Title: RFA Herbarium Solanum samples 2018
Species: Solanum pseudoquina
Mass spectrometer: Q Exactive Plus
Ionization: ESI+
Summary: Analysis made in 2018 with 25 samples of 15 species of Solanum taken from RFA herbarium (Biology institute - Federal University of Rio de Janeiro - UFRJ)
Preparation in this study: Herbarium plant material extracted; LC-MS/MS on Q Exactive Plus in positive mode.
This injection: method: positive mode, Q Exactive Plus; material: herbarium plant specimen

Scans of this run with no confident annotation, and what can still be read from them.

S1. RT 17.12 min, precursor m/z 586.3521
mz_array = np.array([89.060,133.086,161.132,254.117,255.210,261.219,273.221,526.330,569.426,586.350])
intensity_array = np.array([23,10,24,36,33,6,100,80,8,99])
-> Precursor loses C2H4O2 to 526.330. Tentative formulas, best first: C37H48NO5+, score 0.69. If C37H48NO5+: fragments: 526.330 C35H44NO3+, 273.221 C19H29O+, 255.210 C19H27+, 254.117 C16H16NO2+, 161.132 C12H17+.

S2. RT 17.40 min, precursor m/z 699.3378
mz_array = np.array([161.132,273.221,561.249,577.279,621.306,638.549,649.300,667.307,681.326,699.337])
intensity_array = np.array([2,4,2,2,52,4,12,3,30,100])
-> Best ion formula, uncertain: C39H47N4O8+. Estimated probability 0.61.
Annotated peaks: m/z 273.221 C19H29O+; m/z 561.249 C33H37O8+; m/z 621.306 C37H41N4O5+; m/z 649.300 C38H41N4O6+; m/z 681.326 C39H45N4O7+; m/z 699.337 C39H47N4O8+ precursor

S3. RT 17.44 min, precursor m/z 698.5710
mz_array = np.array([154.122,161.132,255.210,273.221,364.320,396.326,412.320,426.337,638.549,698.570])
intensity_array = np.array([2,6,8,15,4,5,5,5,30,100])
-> Ion C44H76NO5+, likely [M+H]+ of C44H75NO5; structure open. Estimated probability 0.74.
Annotated peaks: m/z 154.122 C9H16NO+; m/z 161.132 C12H17+; m/z 255.210 C19H27+; m/z 273.221 C19H29O+; m/z 364.320 C23H42NO2+; m/z 396.326 C27H42NO+; m/z 412.320 C27H42NO2+; m/z 426.337 C28H44NO2+; m/z 638.549 C42H72NO3+; m/z 698.570 C44H76NO5+ precursor

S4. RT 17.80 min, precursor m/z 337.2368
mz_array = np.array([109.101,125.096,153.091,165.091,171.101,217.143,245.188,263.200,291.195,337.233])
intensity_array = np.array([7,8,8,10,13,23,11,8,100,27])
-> Tentatively the lipid FA 18:4;O2 ethyl ester (C20H32O4, [M+H]+). Estimated probability 0.55.
Annotated peaks: m/z 109.101 C8H13+; m/z 125.096 C8H13O+; m/z 153.091 C9H13O2+; m/z 165.091 C10H13O2+; m/z 171.101 C9H15O3+; m/z 217.143 C11H21O4+; m/z 263.200 C17H27O2+; m/z 291.195 C18H27O3+; m/z 337.233 C20H33O4+ precursor

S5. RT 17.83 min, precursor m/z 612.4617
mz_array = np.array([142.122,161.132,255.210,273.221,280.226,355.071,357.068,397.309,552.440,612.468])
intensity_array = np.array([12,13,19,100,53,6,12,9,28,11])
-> Best ion formula, uncertain: C38H62NO5+. Estimated probability 0.80.
Annotated peaks: m/z 142.122 C8H16NO+; m/z 161.132 C12H17+; m/z 255.210 C19H27+; m/z 273.221 C19H29O+; m/z 280.226 C17H30NO2+; m/z 397.309 C27H41O2+; m/z 552.440 C36H58NO3+; m/z 612.468 C38H62NO5+ precursor

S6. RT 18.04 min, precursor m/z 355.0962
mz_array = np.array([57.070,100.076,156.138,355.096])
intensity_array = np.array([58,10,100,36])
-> Small ions: 100.076 C5H10NO+.

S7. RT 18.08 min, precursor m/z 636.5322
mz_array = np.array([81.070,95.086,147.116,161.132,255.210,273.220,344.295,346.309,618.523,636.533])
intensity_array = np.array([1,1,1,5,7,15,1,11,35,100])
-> Precursor loses H2O to 618.523. Tentative formulas, best first: C35H75NO6P+, score 0.79. Top candidate: [M+H]+ of C35H74NO6P. If C35H75NO6P+: assigned ions: 618.523 C35H73NO5P+, 346.309 C23H40NO+, 344.295 C23H38NO+, 273.220 C19H29O+, 255.210 C19H27+, 161.132 C12H17+.

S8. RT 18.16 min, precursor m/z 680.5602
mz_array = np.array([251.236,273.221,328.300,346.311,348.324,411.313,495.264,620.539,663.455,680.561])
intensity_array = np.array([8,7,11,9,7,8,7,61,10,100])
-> Best ion formula, uncertain: C44H74NO4+. Another ion of the same compound would help confirm this. Estimated probability 0.78.
Annotated peaks: m/z 251.236 C17H31O+; m/z 273.221 C19H29O+; m/z 328.300 C23H38N+; m/z 346.311 C23H40NO+; m/z 411.313 C27H41NO2+•; m/z 620.539 C42H70NO2+; m/z 680.561 C44H74NO4+ precursor

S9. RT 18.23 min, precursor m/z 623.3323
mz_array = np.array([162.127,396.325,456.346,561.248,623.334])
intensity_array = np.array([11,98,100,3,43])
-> Small ions: 162.127 C11H16N+. Tentative formulas, best first: C35H47N2O8+, score 0.37.

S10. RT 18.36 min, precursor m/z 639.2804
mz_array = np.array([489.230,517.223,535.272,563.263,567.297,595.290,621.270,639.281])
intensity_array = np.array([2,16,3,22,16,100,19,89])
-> Best ion formula, uncertain: C36H39N4O7+. Estimated probability 0.79.
Annotated peaks: m/z 517.223 C32H29N4O3+; m/z 563.263 C34H35N4O4+; m/z 567.297 C34H39N4O4+; m/z 595.290 C35H39N4O5+; m/z 621.270 C36H37N4O6+; m/z 639.281 C36H39N4O7+ precursor

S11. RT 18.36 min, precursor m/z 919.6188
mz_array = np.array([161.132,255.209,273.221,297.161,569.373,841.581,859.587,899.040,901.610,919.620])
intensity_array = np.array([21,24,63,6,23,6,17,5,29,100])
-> Precursor loses H2O to 901.610.

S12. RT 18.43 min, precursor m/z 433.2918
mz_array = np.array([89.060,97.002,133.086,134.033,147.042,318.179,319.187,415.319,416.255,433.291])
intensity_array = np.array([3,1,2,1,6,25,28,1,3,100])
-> Small ions: 133.086 C6H13O3+, 89.060 C4H9O2+. Tentative formulas, best first: C24H42NaO5+, score 0.45.

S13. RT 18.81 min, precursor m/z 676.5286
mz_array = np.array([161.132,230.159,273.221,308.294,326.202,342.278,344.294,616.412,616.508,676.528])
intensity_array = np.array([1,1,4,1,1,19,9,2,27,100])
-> Precursor loses C2H4O2 to 616.508. Tentative formulas, best first: C44H70NO4+, score 0.73. If C44H70NO4+: fragments: 616.508 C42H66NO2+, 344.294 C23H38NO+, 342.278 C23H36NO+, 308.294 C20H38NO+, 273.221 C19H29O+.

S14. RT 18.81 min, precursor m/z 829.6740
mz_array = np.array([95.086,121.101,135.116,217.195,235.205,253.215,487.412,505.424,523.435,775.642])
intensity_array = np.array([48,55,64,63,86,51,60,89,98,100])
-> Ion C48H93O10+, likely [M+H]+ of C48H92O10; structure open. Likely class: Fatty Acyls. Estimated probability 0.83.
Annotated peaks: m/z 95.086 C7H11+; m/z 121.101 C9H13+; m/z 135.116 C10H15+; m/z 217.195 C16H25+; m/z 235.205 C16H27O+; m/z 253.215 C16H29O2+; m/z 523.435 C32H59O5+; m/z 775.642 C48H87O7+

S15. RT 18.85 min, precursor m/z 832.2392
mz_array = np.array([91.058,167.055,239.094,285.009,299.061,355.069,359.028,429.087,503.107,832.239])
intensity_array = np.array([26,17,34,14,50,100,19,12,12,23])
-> Likely siloxane background ion. Estimated probability 0.95.

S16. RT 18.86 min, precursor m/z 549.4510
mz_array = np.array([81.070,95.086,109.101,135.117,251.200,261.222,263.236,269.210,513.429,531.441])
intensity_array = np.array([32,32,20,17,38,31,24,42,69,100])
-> Ion C34H61O5+, likely [M+H]+ of C34H60O5; structure open. Estimated probability 0.72.
Annotated peaks: m/z 81.070 C6H9+; m/z 95.086 C7H11+; m/z 109.101 C8H13+; m/z 135.117 C10H15+; m/z 251.200 C16H27O2+; m/z 261.222 C18H29O+; m/z 263.236 C18H31O+; m/z 269.210 C16H29O3+; m/z 513.429 C34H57O3+; m/z 531.441 C34H59O4+

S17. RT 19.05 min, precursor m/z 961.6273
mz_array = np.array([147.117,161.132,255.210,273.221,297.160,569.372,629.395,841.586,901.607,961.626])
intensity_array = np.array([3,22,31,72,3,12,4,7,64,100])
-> Precursor loses C2H4O2 to 901.607. Small ions: 161.132 C12H17+.

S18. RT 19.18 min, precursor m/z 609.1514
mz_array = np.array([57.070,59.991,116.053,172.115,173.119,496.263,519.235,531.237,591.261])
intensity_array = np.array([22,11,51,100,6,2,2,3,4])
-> Not annotated.

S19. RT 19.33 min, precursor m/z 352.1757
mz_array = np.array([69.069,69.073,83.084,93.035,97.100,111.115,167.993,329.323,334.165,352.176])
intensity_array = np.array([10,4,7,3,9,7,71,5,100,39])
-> Precursor loses H2O to 334.165. Tentative formulas, best first: C19H30NOS2+, score 0.10.

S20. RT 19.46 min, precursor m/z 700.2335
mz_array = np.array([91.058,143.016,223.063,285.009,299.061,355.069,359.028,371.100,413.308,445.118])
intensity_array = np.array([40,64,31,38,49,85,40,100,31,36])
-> Likely siloxane background ion. Estimated probability 0.95.

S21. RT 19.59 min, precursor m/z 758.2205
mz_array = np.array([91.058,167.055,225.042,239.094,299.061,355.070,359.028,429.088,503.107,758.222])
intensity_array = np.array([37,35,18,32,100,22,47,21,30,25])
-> Likely siloxane background ion. Estimated probability 0.95.

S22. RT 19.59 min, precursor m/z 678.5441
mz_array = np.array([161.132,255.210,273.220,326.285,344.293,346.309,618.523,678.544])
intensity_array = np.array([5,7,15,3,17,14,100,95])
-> Precursor loses C2H4O2 to 618.523. Small ions: 161.132 C12H17+.

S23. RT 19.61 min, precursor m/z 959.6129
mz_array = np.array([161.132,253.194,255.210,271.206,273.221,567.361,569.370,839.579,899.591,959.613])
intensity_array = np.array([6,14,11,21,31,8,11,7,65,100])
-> Precursor loses C2H4O2 to 899.591. Small ions: 161.132 C12H17+.

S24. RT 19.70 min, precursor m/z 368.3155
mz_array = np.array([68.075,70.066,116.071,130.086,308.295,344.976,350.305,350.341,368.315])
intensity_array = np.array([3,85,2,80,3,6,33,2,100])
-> Tentatively methyl (2S)-1-hexadecanoylpyrrolidine-2-carboxylate, CCCCCCCCCCCCCCCC(=O)N1CCCC1C(=O)OC or a related isomer (C22H41NO3, [M+H]+). Estimated probability 0.51.
Structure candidates for C22H41NO3 [M+H]+, most likely first: methyl (2S)-1-hexadecanoylpyrrolidine-2-carboxylate, CCCCCCCCCCCCCCCC(=O)N1CCCC1C(=O)OC, p=42%; something else, p=58%
Annotated peaks: m/z 70.066 C4H8N+; m/z 130.086 C6H12NO2+; m/z 350.305 C22H40NO2+; m/z 368.315 C22H42NO3+ precursor

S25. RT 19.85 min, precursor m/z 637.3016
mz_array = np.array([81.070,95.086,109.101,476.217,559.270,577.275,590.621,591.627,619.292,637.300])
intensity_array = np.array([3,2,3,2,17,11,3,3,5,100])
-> Best ion formula, uncertain: C37H41N4O6+. Estimated probability 0.81.
Annotated peaks: m/z 81.070 C6H9+; m/z 95.086 C7H11+; m/z 109.101 C8H13+; m/z 476.217 C27H30N3O5+; m/z 559.270 C35H35N4O3+; m/z 619.292 C37H39N4O5+; m/z 637.300 C37H41N4O6+ precursor

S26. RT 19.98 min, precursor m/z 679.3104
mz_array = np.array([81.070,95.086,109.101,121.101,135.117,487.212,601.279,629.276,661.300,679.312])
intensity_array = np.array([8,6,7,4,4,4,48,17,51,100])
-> Best ion formula, uncertain: C38H47O11+. Estimated probability 0.61.
Annotated peaks: m/z 81.070 C6H9+; m/z 95.086 C7H11+; m/z 109.101 C8H13+; m/z 121.101 C9H13+; m/z 135.117 C10H15+; m/z 601.279 C36H41O8+; m/z 661.300 C38H45O10+; m/z 679.312 C38H47O11+ precursor

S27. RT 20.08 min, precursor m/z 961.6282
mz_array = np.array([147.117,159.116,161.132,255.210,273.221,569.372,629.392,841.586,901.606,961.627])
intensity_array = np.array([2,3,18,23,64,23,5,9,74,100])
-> Precursor loses C2H4O2 to 901.606. Small ions: 161.132 C12H17+.

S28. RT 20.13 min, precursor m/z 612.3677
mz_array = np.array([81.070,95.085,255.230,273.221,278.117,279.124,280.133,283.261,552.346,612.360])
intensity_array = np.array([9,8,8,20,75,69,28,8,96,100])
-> Precursor loses C2H4O2 to 552.346. Small ions: 95.085 C7H11+, 81.070 C6H9+.

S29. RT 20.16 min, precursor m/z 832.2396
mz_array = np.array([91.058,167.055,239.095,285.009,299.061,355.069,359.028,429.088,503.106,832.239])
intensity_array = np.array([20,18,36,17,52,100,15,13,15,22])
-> Likely siloxane background ion. Estimated probability 0.95.

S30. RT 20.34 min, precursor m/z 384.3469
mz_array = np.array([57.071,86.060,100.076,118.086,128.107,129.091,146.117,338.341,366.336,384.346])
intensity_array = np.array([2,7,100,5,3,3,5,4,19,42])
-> [M+H]+ of C23H45NO3; probably N-Stearoyl valine, CCCCCCCCCCCCCCCCCC(=O)NC(C(=O)O)C(C)C or a near isomer. Likely class: Carboxylic acids and derivatives. Estimated probability 0.70.
Structure candidates for C23H45NO3 [M+H]+, most likely first: N-Stearoyl valine, CCCCCCCCCCCCCCCCCC(=O)NC(C(=O)O)C(C)C, p=70%; something else, p=30%
Annotated peaks: m/z 86.060 C4H8NO+; m/z 100.076 C5H10NO+; m/z 118.086 C5H12NO2+; m/z 146.117 C7H16NO2+; m/z 338.341 C22H44NO+; m/z 366.336 C23H44NO2+; m/z 384.346 C23H46NO3+ precursor
